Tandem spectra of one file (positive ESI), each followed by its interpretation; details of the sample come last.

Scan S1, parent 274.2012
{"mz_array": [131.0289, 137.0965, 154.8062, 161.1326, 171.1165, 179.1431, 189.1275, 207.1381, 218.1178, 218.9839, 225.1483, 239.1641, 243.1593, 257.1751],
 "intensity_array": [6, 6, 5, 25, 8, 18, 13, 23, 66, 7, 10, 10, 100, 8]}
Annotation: Likely formula C14H24O4 ([M+NH4]+, ion C14H28NO4+). RT = 18.9 min.
Annotated peaks: 257.1751 C14H25O4+ (NH3 lost); 243.1593 C13H23O4+ (CH5N lost); 239.1641 C14H23O3+ (H2O + NH3 lost); 225.1483 C13H21O3+ (CH7NO lost); 207.1381 C13H19O2+ (CH9NO2 lost); 189.1275 C13H17O+ (CH11NO3 lost); 179.1431 C12H19O+ (C2H9NO3 lost); 171.1165 C13H15+; 161.1326 C12H17+; 137.0965 C9H13O+

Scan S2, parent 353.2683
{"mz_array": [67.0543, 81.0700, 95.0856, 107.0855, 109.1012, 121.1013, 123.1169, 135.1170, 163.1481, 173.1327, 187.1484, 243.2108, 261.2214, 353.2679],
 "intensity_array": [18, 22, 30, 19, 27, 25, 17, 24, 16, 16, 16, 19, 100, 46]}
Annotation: A weak lead: MG 18:3, C21H36O4, [M+H]+. RT = 19.0 min.
Annotated peaks: 353.2679 precursor; 261.2214 C18H29O+ (C3H8O3 lost); 243.2108 C18H27+; 187.1484 C14H19+; 173.1327 C13H17+; 163.1481 C12H19+; 135.1170 C10H15+; 123.1169 C9H15+; 109.1012 C8H13+; 107.0855 C8H11+; 95.0856 C7H11+; 81.0700 C6H9+; 67.0543 C5H7+

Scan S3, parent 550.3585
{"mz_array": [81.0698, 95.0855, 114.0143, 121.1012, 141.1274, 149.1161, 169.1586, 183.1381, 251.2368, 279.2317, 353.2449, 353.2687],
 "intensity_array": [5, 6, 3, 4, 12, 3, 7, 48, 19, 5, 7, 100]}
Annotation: Tentative composition C27H52NO10+. RT = 19.2 min.
Annotated peaks: 353.2687 C21H37O4+; 279.2317 C18H31O2+; 251.2368 C17H31O+; 183.1381 C11H19O2+; 169.1586 C11H21O+; 141.1274 C9H17O+; 95.0855 C7H11+; 81.0698 C6H9+

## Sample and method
Listed for the study as a whole: Synechococcus, environmental samples
Instrument: Q Exactive HF
Preparation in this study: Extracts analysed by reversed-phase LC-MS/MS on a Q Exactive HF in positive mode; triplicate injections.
Sample: material: algae extract; method: positive mode LC-MS/MS, Q Exactive HF
Title: DOM Interlab-LCMS 2021 - Lab24
